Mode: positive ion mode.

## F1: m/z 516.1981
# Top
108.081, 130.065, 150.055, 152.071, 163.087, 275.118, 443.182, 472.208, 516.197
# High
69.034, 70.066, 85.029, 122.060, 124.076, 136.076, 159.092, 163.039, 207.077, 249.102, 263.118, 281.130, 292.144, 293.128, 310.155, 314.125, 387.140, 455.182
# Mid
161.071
C25H30N3O9+; most likely C25H29N3O9 as [M+H]+. No structure assigned. Estimated probability 0.85. Energy setting: 27.5.
Fragment ions: 69.034 C4H5O+; 70.066 C4H8N+; 85.029 C4H5O2+; 108.081 C7H10N+; 122.060 C7H8NO+; 124.076 C7H10NO+; 130.065 C9H8N+; 136.076 C8H10NO+; 150.055 C8H8NO2+; 152.071 C8H10NO2+; 159.092 C10H11N2+; 161.071 C9H9N2O+; 163.039 C9H7O3+; 163.087 C9H11N2O+; 207.077 C10H11N2O3+; 249.102 C16H13N2O+; 263.118 C17H15N2O+; 275.118 C18H15N2O+; 281.130 C17H17N2O2+; 292.144 C18H18N3O+; 293.128 C18H17N2O2+; 310.155 C18H20N3O2+; 314.125 C14H20NO7+; 387.140 C16H23N2O9+; 443.182 C23H27N2O7+ loss of C2H3NO2; 455.182 C24H27N2O7+ loss of CH3NO2; 472.208 C24H30N3O7+ loss of CO2; 516.197 C25H30N3O9+ (precursor)
Possible structures for C25H29N3O9 [M+H]+ (probability): Cc1ncc(COC2OC(CO)C(O)C(O)C2O)c(C2NC(C(=O)O)Cc3c2[nH]c2ccccc32)c1O (in silico): 0.21; other: 0.79

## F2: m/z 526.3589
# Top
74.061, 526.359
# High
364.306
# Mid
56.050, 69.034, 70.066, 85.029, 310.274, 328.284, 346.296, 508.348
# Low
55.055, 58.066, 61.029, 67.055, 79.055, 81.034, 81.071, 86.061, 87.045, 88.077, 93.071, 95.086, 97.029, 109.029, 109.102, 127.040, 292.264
Mass differences fit C6H10O5 to 364.306, C6H12O6 to 346.296. Energy setting: 27.5.

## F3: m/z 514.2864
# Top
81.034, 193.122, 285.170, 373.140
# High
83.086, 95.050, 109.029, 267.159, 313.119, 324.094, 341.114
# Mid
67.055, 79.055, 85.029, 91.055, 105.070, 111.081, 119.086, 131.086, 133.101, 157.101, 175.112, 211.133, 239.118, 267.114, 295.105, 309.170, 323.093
C22H44NO12+; most likely C22H40O12 as [M+NH4]+. No structure assigned. Energy setting: 27.5.

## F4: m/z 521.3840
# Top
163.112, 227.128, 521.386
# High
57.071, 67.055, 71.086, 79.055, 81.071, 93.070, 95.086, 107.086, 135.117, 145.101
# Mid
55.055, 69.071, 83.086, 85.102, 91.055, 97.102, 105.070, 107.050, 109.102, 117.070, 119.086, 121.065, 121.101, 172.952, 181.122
Tentative composition C31H53O6+. Estimated probability 0.81. Energy setting: 27.5.
Fragment ions: 55.055 C4H7+; 57.071 C4H9+; 67.055 C5H7+; 69.071 C5H9+; 71.086 C5H11+; 79.055 C6H7+; 81.071 C6H9+; 83.086 C6H11+; 85.102 C6H13+; 91.055 C7H7+; 93.070 C7H9+; 95.086 C7H11+; 97.102 C7H13+; 105.070 C8H9+; 107.050 C7H7O+; 107.086 C8H11+; 109.102 C8H13+; 117.070 C9H9+; 119.086 C9H11+; 121.065 C8H9O+; 121.101 C9H13+; 135.117 C10H15+; 145.101 C11H13+; 163.112 C11H15O+; 181.122 C11H17O2+; 227.128 C12H19O4+; 521.386 C31H53O6+ (precursor)

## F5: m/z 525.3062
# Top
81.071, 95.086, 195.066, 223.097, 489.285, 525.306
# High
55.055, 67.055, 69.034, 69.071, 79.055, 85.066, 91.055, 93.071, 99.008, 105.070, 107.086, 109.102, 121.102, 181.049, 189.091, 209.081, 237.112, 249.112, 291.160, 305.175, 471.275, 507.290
Tentative composition C28H45O9+. Estimated probability 0.63. Energy setting: 27.5.
Fragment ions: 55.055 C4H7+; 67.055 C5H7+; 69.034 C4H5O+; 69.071 C5H9+; 79.055 C6H7+; 81.071 C6H9+; 85.066 C5H9O+; 91.055 C7H7+; 93.071 C7H9+; 95.086 C7H11+; 99.008 C4H3O3+; 105.070 C8H9+; 107.086 C8H11+; 109.102 C8H13+; 121.102 C9H13+; 181.049 C9H9O4+; 189.091 C12H13O2+; 195.066 C10H11O4+; 209.081 C11H13O4+; 223.097 C12H15O4+; 237.112 C13H17O4+; 249.112 C14H17O4+; 291.160 C17H23O4+; 305.175 C18H25O4+; 471.275 C28H39O6+ loss of 3 H2O; 489.285 C28H41O7+ loss of 2 H2O; 525.306 C28H45O9+ (precursor)

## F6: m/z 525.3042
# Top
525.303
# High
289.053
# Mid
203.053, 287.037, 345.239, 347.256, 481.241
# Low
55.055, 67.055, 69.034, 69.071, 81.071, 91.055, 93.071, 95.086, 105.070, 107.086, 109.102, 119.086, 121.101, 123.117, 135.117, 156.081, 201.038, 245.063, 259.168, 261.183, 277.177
C26H46NaO9+; most likely C26H46O9 as [M+Na]+. No structure assigned. Estimated probability 0.88. Energy setting: 27.5.
Fragment ions: 55.055 C4H7+; 67.055 C5H7+; 69.071 C5H9+; 81.071 C6H9+; 91.055 C7H7+; 93.071 C7H9+; 95.086 C7H11+; 105.070 C8H9+; 107.086 C8H11+; 109.102 C8H13+; 121.101 C9H13+; 135.117 C10H15+; 201.038 C6H10NaO6+; 203.053 C6H12NaO6+; 245.063 C8H14NaO7+; 259.168 C15H24NaO2+; 261.183 C15H26NaO2+; 287.037 C9H12NaO9+; 289.053 C9H14NaO9+; 347.256 C20H36NaO3+; 481.241 C23H38NaO9+ loss of C3H8; 525.303 C26H46NaO9+ (precursor)

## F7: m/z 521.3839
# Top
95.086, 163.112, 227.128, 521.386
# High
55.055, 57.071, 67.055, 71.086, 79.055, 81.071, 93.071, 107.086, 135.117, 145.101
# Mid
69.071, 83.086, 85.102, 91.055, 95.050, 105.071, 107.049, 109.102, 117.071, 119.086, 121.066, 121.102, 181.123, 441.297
Tentative composition C31H53O6+. Estimated probability 0.81. Energy setting: 27.5.
Fragment ions: 55.055 C4H7+; 57.071 C4H9+; 67.055 C5H7+; 69.071 C5H9+; 71.086 C5H11+; 79.055 C6H7+; 81.071 C6H9+; 83.086 C6H11+; 85.102 C6H13+; 91.055 C7H7+; 93.071 C7H9+; 95.050 C6H7O+; 95.086 C7H11+; 105.071 C8H9+; 107.049 C7H7O+; 107.086 C8H11+; 109.102 C8H13+; 117.071 C9H9+; 119.086 C9H11+; 121.066 C8H9O+; 121.102 C9H13+; 135.117 C10H15+; 145.101 C11H13+; 163.112 C11H15O+; 181.123 C11H17O2+; 227.128 C12H19O4+; 521.386 C31H53O6+ (precursor)

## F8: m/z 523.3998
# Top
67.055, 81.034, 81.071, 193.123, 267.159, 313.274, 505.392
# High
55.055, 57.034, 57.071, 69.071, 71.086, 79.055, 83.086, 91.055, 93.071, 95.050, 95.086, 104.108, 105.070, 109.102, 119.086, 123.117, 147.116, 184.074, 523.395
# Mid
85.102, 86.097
Low-mass fragments fit 123.117 C9H15+, 119.086 C9H11+, 109.102 C8H13+, 105.070 C8H9+, 104.108 C5H14NO+, 95.086 C7H11+, 95.050 C6H7O+, 91.055 C7H7+, 79.055 C6H7+. Energy setting: 27.5.

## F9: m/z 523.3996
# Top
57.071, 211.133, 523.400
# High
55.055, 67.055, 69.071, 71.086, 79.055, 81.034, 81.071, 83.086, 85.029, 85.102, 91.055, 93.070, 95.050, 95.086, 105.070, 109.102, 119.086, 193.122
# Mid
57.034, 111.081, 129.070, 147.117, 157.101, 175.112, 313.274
Tentative composition C31H55O6+. Estimated probability 0.81. Energy setting: 27.5.
Fragment ions: 55.055 C4H7+; 57.034 C3H5O+; 57.071 C4H9+; 67.055 C5H7+; 69.071 C5H9+; 71.086 C5H11+; 79.055 C6H7+; 81.034 C5H5O+; 81.071 C6H9+; 83.086 C6H11+; 85.029 C4H5O2+; 85.102 C6H13+; 91.055 C7H7+; 93.070 C7H9+; 95.050 C6H7O+; 95.086 C7H11+; 105.070 C8H9+; 109.102 C8H13+; 111.081 C7H11O+; 119.086 C9H11+; 129.070 C10H9+; 147.117 C11H15+; 157.101 C12H13+; 175.112 C12H15O+; 193.122 C12H17O2+; 211.133 C12H19O3+; 313.274 C19H37O3+; 523.400 C31H55O6+ (precursor)

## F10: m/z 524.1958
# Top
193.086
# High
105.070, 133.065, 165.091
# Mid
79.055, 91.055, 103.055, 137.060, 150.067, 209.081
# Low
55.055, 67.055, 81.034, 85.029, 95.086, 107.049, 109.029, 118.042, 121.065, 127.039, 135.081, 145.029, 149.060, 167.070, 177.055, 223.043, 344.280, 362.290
Tentative composition C25H34NO9S+. Estimated probability 0.63. Energy setting: 27.5.
Fragment ions: 79.055 C6H7+; 91.055 C7H7+; 103.055 C8H7+; 105.070 C8H9+; 133.065 C9H9O+; 137.060 C8H9O2+; 165.091 C10H13O2+; 193.086 C11H13O3+; 209.081 C11H13O4+

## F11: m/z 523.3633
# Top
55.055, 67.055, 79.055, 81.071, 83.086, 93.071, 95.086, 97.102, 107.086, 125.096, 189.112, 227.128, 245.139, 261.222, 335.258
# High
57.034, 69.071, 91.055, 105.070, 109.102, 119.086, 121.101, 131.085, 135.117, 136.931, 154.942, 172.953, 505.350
Tentative composition C30H51O7+. Energy setting: 27.5.
Fragment ions: 55.055 C4H7+; 57.034 C3H5O+; 67.055 C5H7+; 69.071 C5H9+; 79.055 C6H7+; 81.071 C6H9+; 83.086 C6H11+; 91.055 C7H7+; 93.071 C7H9+; 95.086 C7H11+; 97.102 C7H13+; 105.070 C8H9+; 107.086 C8H11+; 109.102 C8H13+; 119.086 C9H11+; 121.101 C9H13+; 125.096 C8H13O+; 131.085 C10H11+; 135.117 C10H15+; 189.112 C9H17O4+; 227.128 C12H19O4+; 245.139 C12H21O5+; 261.222 C18H29O+; 335.258 C21H35O3+

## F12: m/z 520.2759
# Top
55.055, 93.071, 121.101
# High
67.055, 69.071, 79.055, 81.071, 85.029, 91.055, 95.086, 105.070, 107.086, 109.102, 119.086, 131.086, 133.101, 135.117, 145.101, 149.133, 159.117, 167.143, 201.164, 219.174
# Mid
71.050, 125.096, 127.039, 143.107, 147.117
C24H42NO11+; most likely C24H38O11 as [M+NH4]+. No structure assigned. Estimated probability 0.87. Energy setting: 27.5.
Fragment ions: 55.055 C4H7+; 67.055 C5H7+; 69.071 C5H9+; 71.050 C4H7O+; 79.055 C6H7+; 81.071 C6H9+; 85.029 C4H5O2+; 91.055 C7H7+; 93.071 C7H9+; 95.086 C7H11+; 105.070 C8H9+; 107.086 C8H11+; 109.102 C8H13+; 119.086 C9H11+; 121.101 C9H13+; 125.096 C8H13O+; 127.039 C6H7O3+; 131.086 C10H11+; 133.101 C10H13+; 135.117 C10H15+; 143.107 C8H15O2+; 145.101 C11H13+; 147.117 C11H15+; 149.133 C11H17+; 159.117 C12H15+; 167.143 C11H19O+; 201.164 C15H21+; 219.174 C15H23O+

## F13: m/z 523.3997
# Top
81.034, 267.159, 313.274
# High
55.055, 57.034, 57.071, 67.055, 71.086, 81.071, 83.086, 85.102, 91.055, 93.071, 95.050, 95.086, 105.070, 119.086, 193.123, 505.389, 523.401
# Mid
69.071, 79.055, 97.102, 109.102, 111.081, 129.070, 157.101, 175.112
C31H55O6+; most likely C31H54O6 as [M+H]+. No structure assigned. Estimated probability 0.82. Energy setting: 27.5.
Fragment ions: 55.055 C4H7+; 57.034 C3H5O+; 57.071 C4H9+; 67.055 C5H7+; 69.071 C5H9+; 71.086 C5H11+; 79.055 C6H7+; 81.034 C5H5O+; 81.071 C6H9+; 83.086 C6H11+; 85.102 C6H13+; 91.055 C7H7+; 93.071 C7H9+; 95.050 C6H7O+; 95.086 C7H11+; 97.102 C7H13+; 105.070 C8H9+; 109.102 C8H13+; 111.081 C7H11O+; 119.086 C9H11+; 129.070 C10H9+; 157.101 C12H13+; 175.112 C12H15O+; 193.123 C12H17O2+; 267.159 C15H23O4+; 313.274 C19H37O3+; 505.389 C31H53O5+ loss of H2O; 523.401 C31H55O6+ (precursor)

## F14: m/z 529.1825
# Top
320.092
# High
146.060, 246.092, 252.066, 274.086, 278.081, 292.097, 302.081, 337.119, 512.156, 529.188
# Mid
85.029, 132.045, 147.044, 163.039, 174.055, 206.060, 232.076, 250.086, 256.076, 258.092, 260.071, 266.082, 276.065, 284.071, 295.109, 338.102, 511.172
Mass differences fit NH3 to 512.156. Ranked ion formulas (unconfirmed): C26H29N2O10+ 0.62; C27H33N2O5S2+ 0.20; C18H33N4O12S+ 0.09. If C26H29N2O10+: fragment formulas: 512.156 C26H26NO10+, 511.172 C26H27N2O9+, 338.102 C19H16NO5+, 337.119 C19H17N2O4+, 320.092 C19H14NO4+, 302.081 C19H12NO3+, 295.109 C17H15N2O3+, 292.097 C18H14NO3+, 284.071 C19H10NO2+, 278.081 C17H12NO3+, 276.065 C17H10NO3+, 274.086 C18H12NO2+, 266.082 C16H12NO3+, 260.071 C17H10NO2+, 258.092 C18H12NO+, 256.076 C18H10NO+, 252.066 C15H10NO3+, 250.086 C16H12NO2+, 246.092 C17H12NO+, 232.076 C16H10NO+, 206.060 C14H8NO+, 174.055 C10H8NO2+, 163.039 C9H7O3+, 147.044 C9H7O2+, 146.060 C9H8NO+, 132.045 C8H6NO+, 85.029 C4H5O2+. Energy setting: 27.5.

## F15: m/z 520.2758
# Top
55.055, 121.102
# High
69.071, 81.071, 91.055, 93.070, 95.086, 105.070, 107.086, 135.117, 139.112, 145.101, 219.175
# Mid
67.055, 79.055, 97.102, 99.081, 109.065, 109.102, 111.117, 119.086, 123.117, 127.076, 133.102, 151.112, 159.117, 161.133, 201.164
C24H42NO11+; most likely C24H38O11 as [M+NH4]+. No structure assigned. Estimated probability 0.87. Energy setting: 27.5.
Fragment ions: 55.055 C4H7+; 67.055 C5H7+; 69.071 C5H9+; 79.055 C6H7+; 81.071 C6H9+; 91.055 C7H7+; 93.070 C7H9+; 95.086 C7H11+; 97.102 C7H13+; 99.081 C6H11O+; 105.070 C8H9+; 107.086 C8H11+; 109.065 C7H9O+; 109.102 C8H13+; 111.117 C8H15+; 119.086 C9H11+; 121.102 C9H13+; 123.117 C9H15+; 127.076 C7H11O2+; 133.102 C10H13+; 135.117 C10H15+; 139.112 C9H15O+; 145.101 C11H13+; 151.112 C10H15O+; 159.117 C12H15+; 161.133 C12H17+; 201.164 C15H21+; 219.175 C15H23O+

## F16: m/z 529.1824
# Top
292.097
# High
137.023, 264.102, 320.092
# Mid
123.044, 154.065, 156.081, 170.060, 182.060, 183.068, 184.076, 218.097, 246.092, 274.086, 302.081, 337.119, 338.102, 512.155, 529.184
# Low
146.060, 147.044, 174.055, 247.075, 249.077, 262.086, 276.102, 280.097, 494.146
Ranked ion formulas (unconfirmed): C26H29N2O10+ 0.81; C18H33N4O12S+ 0.11. If C26H29N2O10+: fragments: 512.155 C26H26NO10+, 338.102 C19H16NO5+, 337.119 C19H17N2O4+, 320.092 C19H14NO4+, 302.081 C19H12NO3+, 292.097 C18H14NO3+, 274.086 C18H12NO2+, 264.102 C17H14NO2+, 246.092 C17H12NO+, 218.097 C16H12N+, 184.076 C12H10NO+, 182.060 C12H8NO+, 170.060 C11H8NO+, 156.081 C11H10N+, 154.065 C11H8N+, 137.023 C7H5O3+, 123.044 C7H7O2+. Energy setting: 27.5.

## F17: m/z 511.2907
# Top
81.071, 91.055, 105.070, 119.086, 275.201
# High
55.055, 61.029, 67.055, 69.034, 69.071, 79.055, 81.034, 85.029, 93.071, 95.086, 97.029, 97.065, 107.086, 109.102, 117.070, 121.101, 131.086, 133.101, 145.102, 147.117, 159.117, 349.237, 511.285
Tentative composition C27H43O9+. Estimated probability 0.81. Energy setting: 27.5.
Fragment ions: 55.055 C4H7+; 61.029 C2H5O2+; 67.055 C5H7+; 69.034 C4H5O+; 69.071 C5H9+; 79.055 C6H7+; 81.034 C5H5O+; 81.071 C6H9+; 85.029 C4H5O2+; 91.055 C7H7+; 93.071 C7H9+; 95.086 C7H11+; 97.029 C5H5O2+; 97.065 C6H9O+; 105.070 C8H9+; 107.086 C8H11+; 109.102 C8H13+; 117.070 C9H9+; 119.086 C9H11+; 121.101 C9H13+; 131.086 C10H11+; 133.101 C10H13+; 145.102 C11H13+; 147.117 C11H15+; 159.117 C12H15+; 275.201 C18H27O2+; 349.237 C21H33O4+; 511.285 C27H43O9+ (precursor)

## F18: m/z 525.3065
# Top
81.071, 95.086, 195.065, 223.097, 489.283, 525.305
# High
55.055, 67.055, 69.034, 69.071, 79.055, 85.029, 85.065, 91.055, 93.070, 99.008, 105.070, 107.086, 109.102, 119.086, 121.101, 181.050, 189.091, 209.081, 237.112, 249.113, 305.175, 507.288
Tentative composition C28H45O9+. Estimated probability 0.63. Energy setting: 27.5.
Fragment ions: 55.055 C4H7+; 67.055 C5H7+; 69.034 C4H5O+; 69.071 C5H9+; 79.055 C6H7+; 81.071 C6H9+; 85.029 C4H5O2+; 85.065 C5H9O+; 91.055 C7H7+; 93.070 C7H9+; 95.086 C7H11+; 99.008 C4H3O3+; 105.070 C8H9+; 107.086 C8H11+; 109.102 C8H13+; 119.086 C9H11+; 121.101 C9H13+; 181.050 C9H9O4+; 189.091 C12H13O2+; 195.065 C10H11O4+; 209.081 C11H13O4+; 223.097 C12H15O4+; 237.112 C13H17O4+; 249.113 C14H17O4+; 305.175 C18H25O4+; 525.305 C28H45O9+ (precursor)

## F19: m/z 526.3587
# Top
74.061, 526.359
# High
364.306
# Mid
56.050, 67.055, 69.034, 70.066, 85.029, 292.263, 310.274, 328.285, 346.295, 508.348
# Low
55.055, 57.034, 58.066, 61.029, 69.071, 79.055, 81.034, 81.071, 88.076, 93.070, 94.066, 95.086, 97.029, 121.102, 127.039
Mass differences fit C6H10O5 to 364.306, C6H12O6 to 346.295. Low-mass fragments fit 85.029 C4H5O2+. Energy setting: 27.5.

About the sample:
Organism listed for the study: Phyllostachys edulis
Instrument: Q Exactive
Data set: Reference metabolome of Phyllostachys edulis, several tissues, redundant spectra removed
